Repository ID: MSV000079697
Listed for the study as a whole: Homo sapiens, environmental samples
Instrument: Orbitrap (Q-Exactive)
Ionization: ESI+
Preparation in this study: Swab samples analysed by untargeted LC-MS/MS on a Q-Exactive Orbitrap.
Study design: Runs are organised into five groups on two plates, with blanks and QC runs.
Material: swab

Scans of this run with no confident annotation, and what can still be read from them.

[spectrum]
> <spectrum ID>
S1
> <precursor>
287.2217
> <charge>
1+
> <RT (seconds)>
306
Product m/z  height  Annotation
81.070  76  C6H9+
83.086  48  C6H11+
85.102  22  C6H13+
86.061  100
88.076  51
93.070  34  C7H9+ (C9H22O4 lost)
95.086  89  C7H11+ (C9H20O4 lost)
97.065  26  C6H9O+ (C10H22O3 lost)
97.101  40  C7H13+ (C9H18O4 lost)
106.087  99
107.087  36
109.101  57  C8H13+ (C8H18O4 lost)
111.080  20  C7H11O+ (C9H20O3 lost)
119.086  23  C9H11+ (C7H20O4 lost)
121.101  51  C9H13+ (C7H18O4 lost)
123.117  27  C9H15+ (C7H16O4 lost)
125.096  21
133.101  32
135.117  45  C10H15+ (C6H16O4 lost)
147.117  21  C11H15+ (C5H16O4 lost)
149.132  34  C11H17+ (C5H14O4 lost)
205.195  39  C15H25+ (CH6O4 lost)
217.195  31
223.206  22  C15H27O+ (CH2O2 + H2O lost)
227.200  38  C14H27O2+ (C2H4O2 lost)
235.205  23
259.205  31
271.173  24
Annotation: Tentative composition C16H31O4+.

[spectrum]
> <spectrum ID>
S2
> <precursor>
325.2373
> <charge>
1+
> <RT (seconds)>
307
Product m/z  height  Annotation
79.055  25  C6H7+
81.070  83  C6H9+
83.050  15  C5H7O+
83.086  46  C6H11+
85.102  19  C6H13+
93.070  47  C7H9+
95.086  100  C7H11+
97.065  31  C6H9O+
97.102  40  C7H13+
101.060  43  C5H9O2+
107.086  41  C8H11+
109.101  48  C8H13+
111.044  27  C6H7O2+
119.034  45  C4H7O4+
121.101  47  C9H13+
123.117  26  C9H15+
125.096  20
129.055  64  C6H9O3+ (C13H24O lost)
133.101  15
135.117  34  C10H15+ (C9H18O4 lost)
137.132  14  C10H17+ (C9H16O4 lost)
149.132  16  C11H17+ (C8H16O4 lost)
155.143  21  C10H19O+ (C9H14O3 lost)
205.195  24  C15H25+ (C4H8O4 lost)
209.190  23  C14H25O+ (C5H8O3 lost)
307.226  26  C19H31O3+ (H2O lost)
309.242  15
325.237  37  C19H33O4+ (precursor)
Annotation: A weak lead: MG 16:3, C19H32O4, [M+H]+.

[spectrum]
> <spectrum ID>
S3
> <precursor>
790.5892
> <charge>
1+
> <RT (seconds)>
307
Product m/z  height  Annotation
87.045  5  C4H7O2+
89.060  5  C4H9O2+ from *COC(C)CO
99.081  6  C6H11O+
101.096  4  C6H13O+
115.076  15  C6H11O2+
117.091  100  C6H13O2+
118.094  6
175.133  41  C9H19O3+
176.136  4
227.127  6  C12H19O4+
233.174  15  C12H25O4+
447.346  8
Annotation: [M+NH4]+ of C39H80O14, probably CC(O)COC(C)COC(C)COC(C)COC(C)COC(C)COC(C)COC(C)COC(C)COC(C)COC(C)COC(C)COC(C)CO. Likely class: Organooxygen compounds.
Structure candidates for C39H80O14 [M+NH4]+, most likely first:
  CC(O)COC(C)COC(C)COC(C)COC(C)COC(C)COC(C)COC(C)COC(C)COC(C)COC(C)COC(C)COC(C)CO 0.74
  not listed 0.26

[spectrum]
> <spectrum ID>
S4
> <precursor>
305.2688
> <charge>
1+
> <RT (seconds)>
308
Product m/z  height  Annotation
81.070  6  C6H9+
85.102  21  C6H13+
89.060  100
90.063  4
91.031  5
95.086  6  C7H11+
107.071  7  C4H11O3+ (C13H26O lost)
107.086  4  C8H11+ (C9H26O4 lost)
119.026  5
133.086  19
151.096  32  C6H15O4+ (C11H22 lost)
Annotation: Tentatively 2-[2-(2-undecoxyethoxy)ethoxy]ethanol, CCCCCCCCCCCOCCOCCOCCO or a related isomer (C17H36O4, [M+H]+). Likely class: Organooxygen compounds.
Structure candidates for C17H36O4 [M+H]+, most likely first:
  2-[2-(2-undecoxyethoxy)ethoxy]ethanol, CCCCCCCCCCCOCCOCCOCCO 0.68
  2-[2-[2-(8-methyldecoxy)ethoxy]ethoxy]ethanol, CCC(C)CCCCCCCOCCOCCOCCO 0.03
  not listed 0.29

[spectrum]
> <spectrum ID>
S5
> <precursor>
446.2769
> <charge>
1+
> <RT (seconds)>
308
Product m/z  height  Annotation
81.070  5  C6H9+
83.086  5  C6H11+
85.102  18  C6H13+
89.060  92  C4H9O2+
90.063  4
95.086  7  C7H11+
97.102  5  C7H13+
107.070  8  C4H11O3+
107.086  4  C8H11+
109.101  5  C8H13+
133.086  43
151.096  6  C6H15O4+
177.112  11  C8H17O4+
187.112  12  C13H15O+
195.122  48  C8H19O5+
196.126  5
243.231  5  C15H31O2+
303.161  20
349.294  100  C19H41O5+ (H3NO3S lost)
350.298  26
Annotation: Likely formula C19H40O8S ([M+NH4]+, ion C19H44NO8S+). A better scan would help confirm this.
Structure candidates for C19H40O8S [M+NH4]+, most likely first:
  CCCCCCCCCCCOCCOCCOCCOCCOS(=O)(=O)O 0.42
  not listed 0.58

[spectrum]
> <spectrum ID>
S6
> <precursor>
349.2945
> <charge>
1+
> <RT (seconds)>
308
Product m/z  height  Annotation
79.055  6  C6H7+
81.070  11  C6H9+
83.086  7  C6H11+
85.102  23  C6H13+
89.060  100
93.070  10  C7H9+
95.086  12  C7H11+
99.081  6  C6H11O+
105.070  6  C8H9+
107.071  7  C4H11O3+
107.086  9  C8H11+
109.101  8  C8H13+
119.086  6  C9H11+
121.101  8  C9H13+
126.022  13
133.086  37
133.101  6
135.117  8  C10H15+
147.117  6  C11H15+
151.096  6  C6H15O4+ (C13H26O lost)
151.112  7  C10H15O+ (C9H26O4 lost)
177.112  7
179.143  7  C12H19O+ (C7H22O4 lost)
195.123  24  C8H19O5+ (C11H22 lost)
199.169  14
227.200  7
277.216  14
349.293  8  C19H41O5+ (precursor)
Annotation: Tentatively 2-[2-[2-(2-undecoxyethoxy)ethoxy]ethoxy]ethanol, CCCCCCCCCCCOCCOCCOCCOCCO or a related isomer (C19H40O5, [M+H]+). Likely class: Organooxygen compounds.
Structure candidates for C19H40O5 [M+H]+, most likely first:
  2-[2-[2-(2-undecoxyethoxy)ethoxy]ethoxy]ethanol, CCCCCCCCCCCOCCOCCOCCOCCO 0.51
  2-[2-[2-[2-(3-methyldecoxy)ethoxy]ethoxy]ethoxy]ethanol, CCCCCCCC(C)CCOCCOCCOCCOCCO 0.05
  not listed 0.44

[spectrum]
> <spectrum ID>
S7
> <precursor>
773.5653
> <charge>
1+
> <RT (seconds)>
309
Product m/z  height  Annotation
81.070  7  C6H9+
83.086  5  C6H11+
87.045  9  C4H7O2+
89.060  12  C4H9O2+
93.070  4  C7H9+
95.086  8  C7H11+
97.065  5  C6H9O+
97.102  9  C7H13+
99.081  9  C6H11O+
101.060  7  C5H9O2+
101.096  5  C6H13O+
107.086  7  C8H11+
109.101  6  C8H13+
111.081  4  C7H11O+
115.076  20  C6H11O2+
117.091  100  C6H13O2+
118.096  6
123.081  4  C8H11O+
125.096  12
133.086  8
175.133  31  C9H19O3+
189.112  10  C9H17O4+
227.127  20  C12H19O4+
233.174  10
447.347  13
Annotation: Tentative composition C39H81O14+. A better scan would help confirm this.
Structure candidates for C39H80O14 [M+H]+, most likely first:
  CC(O)COC(C)COC(C)COC(C)COC(C)COC(C)COC(C)COC(C)COC(C)COC(C)COC(C)COC(C)COC(C)CO 0.34
  not listed 0.66

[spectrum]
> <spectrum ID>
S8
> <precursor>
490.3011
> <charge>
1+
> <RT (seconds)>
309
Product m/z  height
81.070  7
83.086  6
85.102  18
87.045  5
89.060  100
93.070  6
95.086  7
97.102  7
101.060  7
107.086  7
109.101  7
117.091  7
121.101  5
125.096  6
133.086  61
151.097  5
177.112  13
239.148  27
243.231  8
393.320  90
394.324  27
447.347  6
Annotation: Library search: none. No confident formula. Low-mass fragments fit 121.101 C9H13+, 117.091 C6H13O2+, 109.101 C8H13+, 107.086 C8H11+, 101.060 C5H9O2+, 97.102 C7H13+, 95.086 C7H11+, 93.070 C7H9+, 89.060 C4H9O2+, 87.045 C4H7O2+, 85.102 C6H13+, 83.086 C6H11+, 81.070 C6H9+.

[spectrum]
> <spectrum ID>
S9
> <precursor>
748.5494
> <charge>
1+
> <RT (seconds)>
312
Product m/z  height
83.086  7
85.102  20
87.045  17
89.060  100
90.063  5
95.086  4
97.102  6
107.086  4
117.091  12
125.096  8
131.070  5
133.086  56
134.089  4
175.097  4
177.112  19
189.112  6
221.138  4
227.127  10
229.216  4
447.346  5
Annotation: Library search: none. Ranked ion formulas (unconfirmed): C40H79NO9P+ (score 0.56, explains 90%). Top candidate: [M+H]+ of C40H78NO9P. Under C40H79NO9P+: fragment formulas: 229.216 C14H29O2+, 227.127 C12H19O4+, 189.112 C9H17O4+, 175.097 C8H15O4+, 131.070 C6H11O3+, 117.091 C6H13O2+, 107.086 C8H11+, 97.102 C7H13+, 95.086 C7H11+, 87.045 C4H7O2+, 85.102 C6H13+, 83.086 C6H11+.

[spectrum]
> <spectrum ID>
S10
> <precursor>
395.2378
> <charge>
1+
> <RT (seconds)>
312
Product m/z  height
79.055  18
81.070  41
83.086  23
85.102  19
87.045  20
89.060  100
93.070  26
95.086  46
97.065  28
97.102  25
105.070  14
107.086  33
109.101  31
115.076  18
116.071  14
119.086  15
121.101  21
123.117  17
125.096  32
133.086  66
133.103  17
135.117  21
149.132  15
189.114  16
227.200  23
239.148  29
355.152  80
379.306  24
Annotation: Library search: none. No confident formula. Low-mass fragments fit 149.132 C11H17+, 135.117 C10H15+, 123.117 C9H15+, 121.101 C9H13+, 119.086 C9H11+, 116.071 C5H10NO2+, 115.076 C6H11O2+, 109.101 C8H13+, 107.086 C8H11+, 105.070 C8H9+, 97.102 C7H13+, 97.065 C6H9O+, 95.086 C7H11+, 93.070 C7H9+, 89.060 C4H9O2+, 87.045 C4H7O2+, 85.102 C6H13+, 83.086 C6H11+, 81.070 C6H9+, 79.055 C6H7+.

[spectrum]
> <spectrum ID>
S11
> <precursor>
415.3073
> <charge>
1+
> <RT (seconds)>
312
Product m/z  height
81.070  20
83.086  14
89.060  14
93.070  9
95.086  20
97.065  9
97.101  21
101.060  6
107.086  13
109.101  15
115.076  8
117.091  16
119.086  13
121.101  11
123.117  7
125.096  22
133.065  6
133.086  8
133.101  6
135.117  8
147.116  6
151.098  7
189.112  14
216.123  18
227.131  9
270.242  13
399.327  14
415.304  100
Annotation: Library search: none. No confident formula. Low-mass fragments fit 151.098 C7H11N4+, 147.116 C11H15+, 135.117 C10H15+, 123.117 C9H15+, 121.101 C9H13+, 119.086 C9H11+, 117.091 C6H13O2+, 115.076 C6H11O2+, 109.101 C8H13+, 107.086 C8H11+, 101.060 C5H9O2+, 97.101 C7H13+, 97.065 C6H9O+, 95.086 C7H11+, 93.070 C7H9+, 89.060 C4H9O2+, 83.086 C6H11+, 81.070 C6H9+.

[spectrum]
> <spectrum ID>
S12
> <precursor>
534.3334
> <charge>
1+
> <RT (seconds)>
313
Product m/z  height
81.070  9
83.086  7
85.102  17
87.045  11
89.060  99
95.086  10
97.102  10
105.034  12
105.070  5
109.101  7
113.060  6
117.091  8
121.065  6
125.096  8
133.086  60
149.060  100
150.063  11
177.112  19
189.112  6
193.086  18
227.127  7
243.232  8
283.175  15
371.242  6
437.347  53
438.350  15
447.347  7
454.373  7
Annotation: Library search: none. No confident formula. Low-mass fragments fit 121.065 C8H9O+, 117.091 C6H13O2+, 113.060 C6H9O2+, 109.101 C8H13+, 105.070 C8H9+, 97.102 C7H13+, 95.086 C7H11+, 89.060 C4H9O2+, 87.045 C4H7O2+, 85.102 C6H13+, 83.086 C6H11+, 81.070 C6H9+.

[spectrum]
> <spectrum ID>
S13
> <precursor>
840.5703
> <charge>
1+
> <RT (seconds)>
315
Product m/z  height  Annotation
81.070  4  C6H9+
87.044  32  C4H7O2+
89.060  100  C4H9O2+
90.063  4
93.070  5  C7H9+
117.091  5  C6H13O2+
121.065  15  C8H9O+
131.070  12  C6H11O3+
133.086  70
134.089  5
135.080  5  C9H11O+
147.080  13  C10H11O+
149.096  7  C10H13O+
163.111  4  C11H15O+
165.091  9  C10H13O2+
175.096  8  C8H15O4+
177.112  20  C8H17O4+
191.106  4  C12H15O2+
227.127  5  C12H19O4+
233.190  23  C16H25O+
277.216  31  C18H29O2+
278.219  6
321.242  5  C20H33O3+
341.266  15
443.204  29
444.206  4
447.346  6  C28H47O4+
840.573  9  C42H82NO15+ (precursor)
Annotation: Likely formula C42H78O15 ([M+NH4]+, ion C42H82NO15+).
Structure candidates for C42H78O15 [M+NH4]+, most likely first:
  Triton X-100.14, CC(C)(C)CC(C)(C)c1ccc(OCCOCCOCCOCCOCCOCCOCCOCCOCCOCCOCCOCCOCCOCCO)cc1 0.30
  CCCCCCCCc1ccc(OCCOCCOCCOCCOCCOCCOCCOCCOCCOCCOCCOCCOCCOCCO)cc1 0.15
  not listed 0.55

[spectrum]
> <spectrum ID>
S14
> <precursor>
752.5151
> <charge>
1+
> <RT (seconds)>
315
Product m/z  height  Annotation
87.045  27  C4H7O2+
89.060  100  C4H9O2+
90.063  4
121.065  16  C8H9O+
131.070  11  C6H11O3+
133.086  71
134.089  4
147.080  13  C10H11O+
149.096  6  C10H13O+
165.091  11  C10H13O2+
175.097  7  C8H15O4+
177.112  22  C8H17O4+
191.106  4  C12H15O2+
221.138  4  C10H21O5+
233.190  25  C16H25O+
234.193  5
277.216  33  C18H29O2+
278.219  7
321.242  5  C20H33O3+
399.178  25
447.346  5
735.490  6  C38H71O13+ (NH3 lost)
752.516  10  C38H74NO13+ (precursor)
Annotation: [M+NH4]+ of C38H70O13; best candidate, uncertain: CC(C)(C)CC(C)(C)c1ccc(OCCOCCOCCOCCOCCOCCOCCOCCOCCOCCOCCOCCO)cc1. Likely class: Benzene and substituted derivatives.
Structure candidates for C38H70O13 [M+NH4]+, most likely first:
  CC(C)(C)CC(C)(C)c1ccc(OCCOCCOCCOCCOCCOCCOCCOCCOCCOCCOCCOCCO)cc1 0.58
  CCCCCCCCc1ccc(OCCOCCOCCOCCOCCOCCOCCOCCOCCOCCOCCOCCO)cc1 0.08
  not listed 0.34

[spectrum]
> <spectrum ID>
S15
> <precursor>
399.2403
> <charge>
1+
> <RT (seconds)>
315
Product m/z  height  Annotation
85.102  16  C6H13+
89.060  100  C4H9O2+
90.063  5
107.071  6  C4H11O3+
133.086  29
151.096  74  C6H15O4+
152.100  6
296.294  49
297.298  12
319.284  19  C18H39O4+ (SO3 lost)
320.287  4
Annotation: Tentatively 2-[2-(2-dodecoxyethoxy)ethoxy]ethyl hydrogen sulfate, CCCCCCCCCCCCOCCOCCOCCOS(=O)(=O)O or a related isomer (C18H38O7S, [M+H]+). Likely class: Organic sulfuric acids and derivatives.
Structure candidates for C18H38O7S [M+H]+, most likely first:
  2-[2-(2-dodecoxyethoxy)ethoxy]ethyl hydrogen sulfate, CCCCCCCCCCCCOCCOCCOCCOS(=O)(=O)O 0.63
  not listed 0.37
